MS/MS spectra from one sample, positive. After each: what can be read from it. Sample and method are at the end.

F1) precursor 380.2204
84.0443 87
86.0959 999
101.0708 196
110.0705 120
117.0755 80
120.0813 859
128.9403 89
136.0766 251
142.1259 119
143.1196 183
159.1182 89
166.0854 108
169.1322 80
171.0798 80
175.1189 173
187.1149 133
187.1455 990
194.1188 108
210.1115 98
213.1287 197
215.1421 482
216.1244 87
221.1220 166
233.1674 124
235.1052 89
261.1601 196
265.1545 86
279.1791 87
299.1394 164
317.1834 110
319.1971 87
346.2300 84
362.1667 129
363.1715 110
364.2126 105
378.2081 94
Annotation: Ion C19H30N3O5+, likely [M+H]+ of C19H29N3O5; structure open. A better scan would help confirm this. Confidence 0.91. Observed at 183 s.
Assigned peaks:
- m/z 299.1394 C17H19N2O3+ (C2H11NO2 lost)
- m/z 265.1545 C14H21N2O3+
- m/z 261.1601 C15H21N2O2+
- m/z 233.1674 C14H21N2O+
- m/z 216.1244 C10H18NO4+
- m/z 213.1287 C15H17O+
- m/z 194.1188 C11H16NO2+
- m/z 187.1455 C9H19N2O2+
- m/z 166.0854 C9H12NO2+
- m/z 159.1182 C12H15+
- m/z 143.1196 C7H15N2O+
- m/z 136.0766 C8H10NO+
- m/z 120.0813 C8H10N+
- m/z 110.0705 C5H8N3+
- m/z 101.0708 C4H9N2O+
- m/z 86.0959 C5H12N+
- m/z 84.0443 C4H6NO+

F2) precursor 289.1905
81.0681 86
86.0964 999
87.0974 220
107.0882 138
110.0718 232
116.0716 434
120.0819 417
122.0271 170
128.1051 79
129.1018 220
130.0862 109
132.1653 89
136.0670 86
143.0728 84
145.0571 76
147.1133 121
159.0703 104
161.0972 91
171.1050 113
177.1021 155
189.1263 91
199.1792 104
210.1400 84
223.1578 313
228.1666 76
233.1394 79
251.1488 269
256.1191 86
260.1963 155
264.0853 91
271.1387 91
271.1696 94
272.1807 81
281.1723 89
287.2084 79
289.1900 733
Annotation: By mass alone: 116.0716 C5H10NO2+, 86.0964 C5H12N+. Formula candidates: C17H25N2O2+ (score 0.09, explains 69%). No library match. Observed at 182 s.

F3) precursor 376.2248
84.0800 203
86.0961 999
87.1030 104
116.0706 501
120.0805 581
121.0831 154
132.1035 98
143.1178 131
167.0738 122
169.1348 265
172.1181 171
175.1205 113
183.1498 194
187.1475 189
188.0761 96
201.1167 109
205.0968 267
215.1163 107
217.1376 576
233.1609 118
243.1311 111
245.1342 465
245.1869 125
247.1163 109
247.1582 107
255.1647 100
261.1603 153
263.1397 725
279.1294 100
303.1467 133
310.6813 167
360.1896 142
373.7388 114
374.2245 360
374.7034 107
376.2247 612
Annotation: Ion C20H30N3O4+, likely [M+H]+ of C20H29N3O4; structure open. A better scan would help confirm this. Confidence 0.73. Observed at 184 s.
Assigned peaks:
- m/z 376.2247 C20H30N3O4+ precursor
- m/z 360.1896 C19H26N3O4+ (CH4 lost)
- m/z 263.1397 C14H19N2O3+
- m/z 261.1603 C15H21N2O2+
- m/z 245.1869 C12H25N2O3+
- m/z 245.1342 C19H17+
- m/z 205.0968 C11H13N2O2+
- m/z 187.1475 C14H19+
- m/z 183.1498 C10H19N2O+
- m/z 169.1348 C9H17N2O+
- m/z 143.1178 C7H15N2O+
- m/z 132.1035 C6H14NO2+
- m/z 120.0805 C8H10N+
- m/z 116.0706 C5H10NO2+
- m/z 86.0961 C5H12N+
- m/z 84.0800 C5H10N+
Chance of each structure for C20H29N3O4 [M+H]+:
- Ile-Phe-Pro, CCC(C)C(N)C(=O)NC(Cc1ccccc1)C(=O)N1CCCC1C(=O)O: 0.10
- Leu-Phe-Pro, CC(C)CC(N)C(=O)NC(Cc1ccccc1)C(=O)N1CCCC1C(=O)O: 0.10
- Phe-Leu-Pro, CC(C)CC(NC(=O)C(N)Cc1ccccc1)C(=O)N1CCCC1C(=O)O: 0.07
- Phe-Ile-Pro, CCC(C)C(NC(=O)C(N)Cc1ccccc1)C(=O)N1CCCC1C(=O)O: 0.06
- Phe-Pro-Ile, CCC(C)C(NC(=O)C1CCCN1C(=O)C(N)Cc1ccccc1)C(=O)O: 0.05
- not listed: 0.62

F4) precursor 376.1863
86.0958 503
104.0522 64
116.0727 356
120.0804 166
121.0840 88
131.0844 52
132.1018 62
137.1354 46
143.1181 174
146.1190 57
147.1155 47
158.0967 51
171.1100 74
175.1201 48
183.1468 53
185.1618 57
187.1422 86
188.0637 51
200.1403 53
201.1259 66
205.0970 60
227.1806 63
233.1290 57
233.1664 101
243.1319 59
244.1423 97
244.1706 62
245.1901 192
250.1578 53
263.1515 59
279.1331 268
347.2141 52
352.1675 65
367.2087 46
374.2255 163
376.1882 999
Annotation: Best ion formula, uncertain: C19H26N3O5+. A better scan would help confirm this. Confidence 0.70. Observed at 180 s.
Assigned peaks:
- m/z 376.1882 C19H26N3O5+ precursor
- m/z 279.1331 C14H19N2O4+ (C5H7NO lost)
- m/z 245.1901 C17H25O+
- m/z 244.1706 C16H22NO+
- m/z 233.1664 C14H21N2O+
- m/z 233.1290 C13H17N2O2+
- m/z 227.1806 C17H23+
- m/z 205.0970 C11H13N2O2+
- m/z 201.1259 C9H17N2O3+
- m/z 200.1403 C9H18N3O2+
- m/z 158.0967 C11H12N+
- m/z 146.1190 C7H16NO2+
- m/z 143.1181 C7H15N2O+
- m/z 132.1018 C6H14NO2+
- m/z 131.0844 C10H11+
- m/z 120.0804 C8H10N+
- m/z 116.0727 C5H10NO2+
- m/z 86.0958 C5H12N+

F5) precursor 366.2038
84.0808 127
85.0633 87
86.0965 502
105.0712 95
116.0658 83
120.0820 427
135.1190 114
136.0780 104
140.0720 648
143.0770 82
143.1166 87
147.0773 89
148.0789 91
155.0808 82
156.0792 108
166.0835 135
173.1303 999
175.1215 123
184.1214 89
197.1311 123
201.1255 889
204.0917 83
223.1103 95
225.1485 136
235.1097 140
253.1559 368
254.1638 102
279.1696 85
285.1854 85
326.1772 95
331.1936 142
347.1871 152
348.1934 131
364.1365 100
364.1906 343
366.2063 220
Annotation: Best ion formula, uncertain: C18H28N3O5+. Confidence 0.69. Observed at 186 s.
Assigned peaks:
- m/z 366.2063 C18H28N3O5+ precursor
- m/z 348.1934 C18H26N3O4+ (H2O lost)
- m/z 279.1696 C15H23N2O3+ (C3H5NO2 lost)
- m/z 253.1559 C13H21N2O3+
- m/z 235.1097 C12H15N2O3+
- m/z 225.1485 C13H21O3+
- m/z 201.1255 C9H17N2O3+
- m/z 173.1303 C8H17N2O2+
- m/z 166.0835 C4H12N3O4+
- m/z 155.0808 C7H11N2O2+
- m/z 147.0773 C5H11N2O3+
- m/z 140.0720 C7H10NO2+
- m/z 136.0780 C8H10NO+
- m/z 135.1190 C10H15+
- m/z 120.0820 C8H10N+
- m/z 105.0712 C8H9+
- m/z 86.0965 C5H12N+
- m/z 84.0808 C5H10N+
Chance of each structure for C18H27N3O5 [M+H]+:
- Ser-Leu-Phe, CC(C)CC(NC(=O)C(N)CO)C(=O)NC(Cc1ccccc1)C(=O)O: 0.19
- Ser-Ile-Phe, CCC(C)C(NC(=O)C(N)CO)C(=O)NC(Cc1ccccc1)C(=O)O: 0.14
- Leu-Ser-Phe, CC(C)CC(N)C(=O)NC(CO)C(=O)NC(Cc1ccccc1)C(=O)O: 0.12
- Thr-Val-Phe, CC(C)C(NC(=O)C(N)C(C)O)C(=O)NC(Cc1ccccc1)C(=O)O: 0.03
- CC(C)CC(NC(=O)C(O)CN)C(=O)NC(Cc1ccccc1)C(=O)O: 0.03
- not listed: 0.49

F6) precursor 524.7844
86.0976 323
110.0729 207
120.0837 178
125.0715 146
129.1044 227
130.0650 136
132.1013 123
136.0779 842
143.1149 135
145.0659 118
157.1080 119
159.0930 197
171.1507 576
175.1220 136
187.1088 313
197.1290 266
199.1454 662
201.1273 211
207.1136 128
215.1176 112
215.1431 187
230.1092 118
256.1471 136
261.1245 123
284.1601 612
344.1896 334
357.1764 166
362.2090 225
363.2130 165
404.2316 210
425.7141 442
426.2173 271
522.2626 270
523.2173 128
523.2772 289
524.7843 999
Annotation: By mass alone: 129.1044 C6H13N2O+, 86.0976 C5H12N+. No confident formula. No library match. Observed at 185 s.

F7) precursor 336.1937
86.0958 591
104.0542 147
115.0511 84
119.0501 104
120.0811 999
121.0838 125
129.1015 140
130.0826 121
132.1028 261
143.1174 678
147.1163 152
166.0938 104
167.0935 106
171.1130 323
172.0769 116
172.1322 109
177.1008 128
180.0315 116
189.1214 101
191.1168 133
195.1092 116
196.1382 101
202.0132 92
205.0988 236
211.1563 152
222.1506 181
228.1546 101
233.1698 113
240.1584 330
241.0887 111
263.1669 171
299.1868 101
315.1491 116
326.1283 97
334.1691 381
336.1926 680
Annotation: Best ion formula, uncertain: C17H26N3O4+. Confidence 0.58. Observed at 181 s.
Assigned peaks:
- m/z 336.1926 C17H26N3O4+ precursor
- m/z 263.1669 C16H23O3+ (CH3N3O lost)
- m/z 240.1584 C13H22NO3+ (C4H4N2O lost)
- m/z 222.1506 C13H20NO2+
- m/z 205.0988 C11H13N2O2+
- m/z 180.0315 C8H6NO4+
- m/z 172.1322 C9H18NO2+
- m/z 172.0769 C11H10NO+
- m/z 171.1130 C8H15N2O2+
- m/z 147.1163 C11H15+
- m/z 143.1174 C7H15N2O+
- m/z 132.1028 C6H14NO2+
- m/z 129.1015 C6H13N2O+
- m/z 120.0811 C8H10N+
- m/z 119.0501 C8H7O+
- m/z 115.0511 C4H7N2O2+
- m/z 86.0958 C5H12N+
Chance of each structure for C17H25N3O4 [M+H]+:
- Phe-Gly-Leu, CC(C)CC(NC(=O)CNC(=O)C(N)Cc1ccccc1)C(=O)O: 0.15
- Gly-Leu-Phe, CC(C)CC(NC(=O)CN)C(=O)NC(Cc1ccccc1)C(=O)O: 0.12
- Leu-Gly-Phe, CC(C)CC(N)C(=O)NCC(=O)NC(Cc1ccccc1)C(=O)O: 0.08
- Ile-Gly-Phe, CCC(C)C(N)C(=O)NCC(=O)NC(Cc1ccccc1)C(=O)O: 0.04
- Phe-Gly-Ile, CCC(C)C(NC(=O)CNC(=O)C(N)Cc1ccccc1)C(=O)O: 0.03
- not listed: 0.58

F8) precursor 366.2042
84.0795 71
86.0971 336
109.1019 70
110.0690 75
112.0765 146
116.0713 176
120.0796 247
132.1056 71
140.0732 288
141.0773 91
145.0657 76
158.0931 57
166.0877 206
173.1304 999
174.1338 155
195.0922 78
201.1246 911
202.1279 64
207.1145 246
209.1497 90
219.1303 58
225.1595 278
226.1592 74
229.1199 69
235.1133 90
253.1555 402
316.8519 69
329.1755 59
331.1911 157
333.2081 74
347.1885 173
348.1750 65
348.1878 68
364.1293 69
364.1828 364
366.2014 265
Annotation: Best ion formula, uncertain: C18H28N3O5+. Confidence 0.59. Observed at 185 s.
Assigned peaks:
- m/z 366.2014 C18H28N3O5+ precursor
- m/z 253.1555 C13H21N2O3+
- m/z 235.1133 C17H15O+
- m/z 229.1199 C10H17N2O4+
- m/z 226.1592 C16H20N+
- m/z 225.1595 C12H21N2O2+
- m/z 209.1497 C8H21N2O4+
- m/z 207.1145 C11H15N2O2+
- m/z 201.1246 C9H17N2O3+
- m/z 195.0922 C13H11N2+
- m/z 173.1304 C8H17N2O2+
- m/z 166.0877 C9H12NO2+
- m/z 158.0931 C6H12N3O2+
- m/z 145.0657 C10H9O+
- m/z 140.0732 C7H10NO2+
- m/z 120.0796 C8H10N+
- m/z 116.0713 C5H10NO2+
- m/z 112.0765 C6H10NO+
- m/z 109.1019 C8H13+
- m/z 86.0971 C5H12N+
- m/z 84.0795 C5H10N+
Chance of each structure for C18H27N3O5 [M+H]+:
- Ser-Leu-Phe, CC(C)CC(NC(=O)C(N)CO)C(=O)NC(Cc1ccccc1)C(=O)O: 0.14
- Leu-Ser-Phe, CC(C)CC(N)C(=O)NC(CO)C(=O)NC(Cc1ccccc1)C(=O)O: 0.13
- Ser-Ile-Phe, CCC(C)C(NC(=O)C(N)CO)C(=O)NC(Cc1ccccc1)C(=O)O: 0.10
- CC(C)CC(NC(=O)C(O)CN)C(=O)NC(Cc1ccccc1)C(=O)O: 0.04
- not listed: 0.59

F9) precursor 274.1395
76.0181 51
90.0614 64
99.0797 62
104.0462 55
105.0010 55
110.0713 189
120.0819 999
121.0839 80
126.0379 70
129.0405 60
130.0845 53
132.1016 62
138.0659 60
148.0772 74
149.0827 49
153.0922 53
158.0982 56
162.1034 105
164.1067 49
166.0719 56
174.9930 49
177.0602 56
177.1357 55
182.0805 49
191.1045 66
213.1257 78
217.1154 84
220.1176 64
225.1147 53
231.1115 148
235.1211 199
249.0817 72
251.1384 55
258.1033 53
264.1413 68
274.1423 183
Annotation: Best ion formula, uncertain: C14H21NNaO3+. This ion alone may not settle the call. Confidence 0.66. Observed at 187 s.
Assigned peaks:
- m/z 274.1423 C14H21NNaO3+ precursor
- m/z 213.1257 C13H18NaO+ (CH3NO2 lost)
- m/z 191.1045 C10H16NaO2+ (C4H5NO lost)
- m/z 158.0982 C11H12N+
- m/z 153.0922 C9H13O2+
- m/z 148.0772 C9H10NO+
- m/z 132.1016 C6H14NO2+
- m/z 120.0819 C8H10N+
- m/z 104.0462 C5H7NNa+
- m/z 99.0797 C6H11O+

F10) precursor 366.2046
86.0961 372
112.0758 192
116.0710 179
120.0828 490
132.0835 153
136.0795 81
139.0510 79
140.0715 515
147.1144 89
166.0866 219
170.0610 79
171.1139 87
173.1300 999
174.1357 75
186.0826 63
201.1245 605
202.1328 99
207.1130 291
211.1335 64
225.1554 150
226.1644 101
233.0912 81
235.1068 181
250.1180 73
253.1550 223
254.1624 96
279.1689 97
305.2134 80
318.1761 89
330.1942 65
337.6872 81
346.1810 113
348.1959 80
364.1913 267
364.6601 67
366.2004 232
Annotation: Ion C18H28N3O5+, likely [M+H]+ of C18H27N3O5; structure open. Likely class: Polypeptides. Confidence 0.94. Observed at 183 s.
Assigned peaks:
- m/z 366.2004 C18H28N3O5+ precursor
- m/z 348.1959 C18H26N3O4+ (H2O lost)
- m/z 279.1689 C15H23N2O3+ (C3H5NO2 lost)
- m/z 253.1550 C13H21N2O3+
- m/z 250.1180 C12H16N3O3+
- m/z 235.1068 C12H15N2O3+
- m/z 233.0912 C12H13N2O3+
- m/z 211.1335 C12H19O3+
- m/z 207.1130 C11H15N2O2+
- m/z 201.1245 C9H17N2O3+
- m/z 173.1300 C8H17N2O2+
- m/z 171.1139 C8H15N2O2+
- m/z 170.0610 C11H8NO+
- m/z 166.0866 C9H12NO2+
- m/z 147.1144 C6H15N2O2+
- m/z 140.0715 C7H10NO2+
- m/z 139.0510 C6H7N2O2+
- m/z 120.0828 C8H10N+
- m/z 116.0710 C5H10NO2+
- m/z 112.0758 C6H10NO+
- m/z 86.0961 C5H12N+
Chance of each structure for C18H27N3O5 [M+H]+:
- Ser-Leu-Phe, CC(C)CC(NC(=O)C(N)CO)C(=O)NC(Cc1ccccc1)C(=O)O: 0.08
- Ser-Ile-Phe, CCC(C)C(NC(=O)C(N)CO)C(=O)NC(Cc1ccccc1)C(=O)O: 0.05
- not listed: 0.87

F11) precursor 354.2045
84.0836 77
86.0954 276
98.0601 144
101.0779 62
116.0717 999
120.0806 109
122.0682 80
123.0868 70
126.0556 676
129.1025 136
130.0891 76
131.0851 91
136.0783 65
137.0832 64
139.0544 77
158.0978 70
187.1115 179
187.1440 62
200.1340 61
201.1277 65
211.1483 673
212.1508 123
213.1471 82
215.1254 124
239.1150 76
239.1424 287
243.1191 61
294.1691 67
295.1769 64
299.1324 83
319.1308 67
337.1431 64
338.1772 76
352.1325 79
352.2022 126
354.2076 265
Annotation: Best ion formula, uncertain: C17H28N3O5+. A better scan would help confirm this. Confidence 0.80. Observed at 179 s.
Assigned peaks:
- m/z 354.2076 C17H28N3O5+ precursor
- m/z 294.1691 C16H24NO4+ (CH4N2O lost)
- m/z 211.1483 C16H19+
- m/z 201.1277 C14H17O+
- m/z 187.1440 C9H19N2O2+
- m/z 187.1115 C13H15O+
- m/z 158.0978 C11H12N+
- m/z 139.0544 C11H7+
- m/z 137.0832 C5H13O4+
- m/z 131.0851 C10H11+
- m/z 129.1025 C6H13N2O+
- m/z 126.0556 C6H8NO2+
- m/z 120.0806 C8H10N+
- m/z 116.0717 C5H10NO2+
- m/z 98.0601 C5H8NO+
- m/z 86.0954 C5H12N+

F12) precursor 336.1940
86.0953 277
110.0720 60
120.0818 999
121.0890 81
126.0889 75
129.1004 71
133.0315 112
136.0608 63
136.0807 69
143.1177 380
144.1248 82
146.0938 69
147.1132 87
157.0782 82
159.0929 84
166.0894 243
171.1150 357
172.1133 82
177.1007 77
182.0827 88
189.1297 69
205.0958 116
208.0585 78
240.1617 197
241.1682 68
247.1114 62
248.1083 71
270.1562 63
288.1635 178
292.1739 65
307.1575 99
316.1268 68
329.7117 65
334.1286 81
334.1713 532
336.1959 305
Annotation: Ion C17H26N3O4+, likely [M+H]+ of C17H25N3O4; structure open. Confidence 0.89. Observed at 180 s.
Assigned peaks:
- m/z 336.1959 C17H26N3O4+ precursor
- m/z 240.1617 C13H22NO3+ (C4H4N2O lost)
- m/z 205.0958 C11H13N2O2+
- m/z 189.1297 C13H17O+
- m/z 182.0827 C9H12NO3+
- m/z 172.1133 C12H14N+
- m/z 171.1150 C8H15N2O2+
- m/z 159.0929 C10H11N2+
- m/z 157.0782 C10H9N2+
- m/z 147.1132 C6H15N2O2+
- m/z 146.0938 C5H12N3O2+
- m/z 143.1177 C7H15N2O+
- m/z 136.0608 C4H10NO4+
- m/z 120.0818 C8H10N+
- m/z 110.0720 C5H8N3+
- m/z 86.0953 C5H12N+

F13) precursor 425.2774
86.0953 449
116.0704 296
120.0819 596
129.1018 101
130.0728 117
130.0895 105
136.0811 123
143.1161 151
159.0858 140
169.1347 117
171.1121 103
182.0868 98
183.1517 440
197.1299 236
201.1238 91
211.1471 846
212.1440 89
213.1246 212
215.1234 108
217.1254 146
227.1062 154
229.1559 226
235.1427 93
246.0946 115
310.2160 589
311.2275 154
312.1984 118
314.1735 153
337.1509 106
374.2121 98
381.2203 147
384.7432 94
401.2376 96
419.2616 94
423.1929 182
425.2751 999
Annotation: Best ion formula, uncertain: C21H37N4O5+. A better scan would help confirm this. Confidence 0.75. Observed at 182 s.
Assigned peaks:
- m/z 425.2751 C21H37N4O5+ precursor
- m/z 312.1984 C20H26NO2+
- m/z 310.2160 C16H28N3O3+
- m/z 229.1559 C11H21N2O3+
- m/z 217.1254 C14H17O2+
- m/z 213.1246 C10H17N2O3+
- m/z 212.1440 C15H18N+
- m/z 201.1238 C9H17N2O3+
- m/z 197.1299 C10H17N2O2+
- m/z 183.1517 C10H19N2O+
- m/z 171.1121 C8H15N2O2+
- m/z 169.1347 C9H17N2O+
- m/z 129.1018 C6H13N2O+
- m/z 120.0819 C8H10N+
- m/z 116.0704 C5H10NO2+
- m/z 86.0953 C5H12N+

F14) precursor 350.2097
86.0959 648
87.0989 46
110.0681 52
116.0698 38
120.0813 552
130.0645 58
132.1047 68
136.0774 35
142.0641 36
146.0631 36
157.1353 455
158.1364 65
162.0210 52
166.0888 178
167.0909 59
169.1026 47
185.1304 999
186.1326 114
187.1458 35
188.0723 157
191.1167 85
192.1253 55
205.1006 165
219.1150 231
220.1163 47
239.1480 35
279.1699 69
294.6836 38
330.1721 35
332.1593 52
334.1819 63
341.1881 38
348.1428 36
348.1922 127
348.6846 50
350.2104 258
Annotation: Tentatively Ala-Leu-Phe, CC(C)CC(NC(=O)C(C)N)C(=O)NC(Cc1ccccc1)C(=O)O or a related isomer (C18H27N3O4, [M+H]+). Likely class: Polypeptides. Confidence 0.53. Observed at 186 s.
Assigned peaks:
- m/z 350.2104 C18H28N3O4+ precursor
- m/z 279.1699 C15H23N2O3+ (C3H5NO lost)
- m/z 219.1150 C12H15N2O2+
- m/z 205.1006 C16H13+
- m/z 192.1253 C8H18NO4+
- m/z 188.0723 C11H10NO2+
- m/z 185.1304 C9H17N2O2+
- m/z 169.1026 C13H13+
- m/z 166.0888 C9H12NO2+
- m/z 157.1353 C8H17N2O+
- m/z 130.0645 C9H8N+
- m/z 120.0813 C8H10N+
- m/z 86.0959 C5H12N+
Chance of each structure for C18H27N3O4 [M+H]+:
- Ala-Leu-Phe, CC(C)CC(NC(=O)C(C)N)C(=O)NC(Cc1ccccc1)C(=O)O: 0.40
- Ala-Ile-Phe, CCC(C)C(NC(=O)C(C)N)C(=O)NC(Cc1ccccc1)C(=O)O: 0.04
- Ala-Phe-Leu, CC(C)CC(NC(=O)C(Cc1ccccc1)NC(=O)C(C)N)C(=O)O: 0.03
- not listed: 0.53

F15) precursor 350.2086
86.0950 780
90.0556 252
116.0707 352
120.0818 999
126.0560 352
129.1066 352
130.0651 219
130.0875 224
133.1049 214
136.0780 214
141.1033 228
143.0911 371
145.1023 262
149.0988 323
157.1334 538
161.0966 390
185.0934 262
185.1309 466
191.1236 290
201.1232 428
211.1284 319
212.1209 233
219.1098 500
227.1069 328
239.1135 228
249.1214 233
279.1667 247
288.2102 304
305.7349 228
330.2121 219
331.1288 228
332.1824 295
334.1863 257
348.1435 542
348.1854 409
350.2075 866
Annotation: Tentatively Phe-Ala-Leu, CC(C)CC(NC(=O)C(C)NC(=O)C(N)Cc1ccccc1)C(=O)O or a related isomer (C18H27N3O4, [M+H]+). A better scan would help confirm this. Confidence 0.54. Observed at 181 s.
Assigned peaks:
- m/z 350.2075 C18H28N3O4+ precursor
- m/z 288.2102 C17H26N3O+ (CH2O3 lost)
- m/z 227.1069 C15H15O2+
- m/z 201.1232 C9H17N2O3+
- m/z 185.1309 C9H17N2O2+
- m/z 185.0934 C8H13N2O3+
- m/z 161.0966 C11H13O+
- m/z 157.1334 C8H17N2O+
- m/z 145.1023 C11H13+
- m/z 141.1033 C7H13N2O+
- m/z 136.0780 C8H10NO+
- m/z 130.0875 C6H12NO2+
- m/z 130.0651 C9H8N+
- m/z 126.0560 C6H8NO2+
- m/z 120.0818 C8H10N+
- m/z 116.0707 C5H10NO2+
- m/z 90.0556 C3H8NO2+
- m/z 86.0950 C5H12N+
Chance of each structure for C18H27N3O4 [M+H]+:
- Leu-Ala-Phe, CC(C)CC(N)C(=O)NC(C)C(=O)NC(Cc1ccccc1)C(=O)O: 0.06
- Ile-Ala-Phe, CCC(C)C(N)C(=O)NC(C)C(=O)NC(Cc1ccccc1)C(=O)O: 0.04
- Ala-Leu-Phe, CC(C)CC(NC(=O)C(C)N)C(=O)NC(Cc1ccccc1)C(=O)O: 0.04
- Ala-Phe-Leu, CC(C)CC(NC(=O)C(Cc1ccccc1)NC(=O)C(C)N)C(=O)O: 0.04
- Phe-Ala-Leu, CC(C)CC(NC(=O)C(C)NC(=O)C(N)Cc1ccccc1)C(=O)O: 0.04
- not listed: 0.78

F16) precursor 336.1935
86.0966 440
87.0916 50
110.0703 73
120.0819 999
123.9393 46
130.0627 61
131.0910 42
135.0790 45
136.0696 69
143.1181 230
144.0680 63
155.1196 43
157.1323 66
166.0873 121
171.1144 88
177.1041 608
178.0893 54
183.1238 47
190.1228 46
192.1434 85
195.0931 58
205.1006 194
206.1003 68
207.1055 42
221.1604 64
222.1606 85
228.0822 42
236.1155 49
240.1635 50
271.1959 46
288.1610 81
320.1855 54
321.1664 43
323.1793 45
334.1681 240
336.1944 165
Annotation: Tentatively Gly-Leu-Phe, CC(C)CC(NC(=O)CN)C(=O)NC(Cc1ccccc1)C(=O)O or a related isomer (C17H25N3O4, [M+H]+). A better scan would help confirm this. Confidence 0.51. Observed at 182 s.
Assigned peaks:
- m/z 336.1944 C17H26N3O4+ precursor
- m/z 222.1606 C12H20N3O+
- m/z 205.1006 C16H13+
- m/z 190.1228 C12H16NO+
- m/z 177.1041 C10H13N2O+
- m/z 171.1144 C8H15N2O2+
- m/z 166.0873 C9H12NO2+
- m/z 155.1196 C8H15N2O+
- m/z 144.0680 C6H10NO3+
- m/z 143.1181 C7H15N2O+
- m/z 130.0627 C4H8N3O2+
- m/z 120.0819 C8H10N+
- m/z 110.0703 C5H8N3+
- m/z 87.0916 C4H11N2+
- m/z 86.0966 C5H12N+

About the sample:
Species: Mus musculus
Acquired on: maXis
Strain: C57Bl/6
Health: NASH, obese, no b or t cells
Antibiotics: none
Material: feces
Time: 6 months
Method: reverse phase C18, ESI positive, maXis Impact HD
Treatment: high-fat diet
Extract: ethanol-water (9:1)
Title: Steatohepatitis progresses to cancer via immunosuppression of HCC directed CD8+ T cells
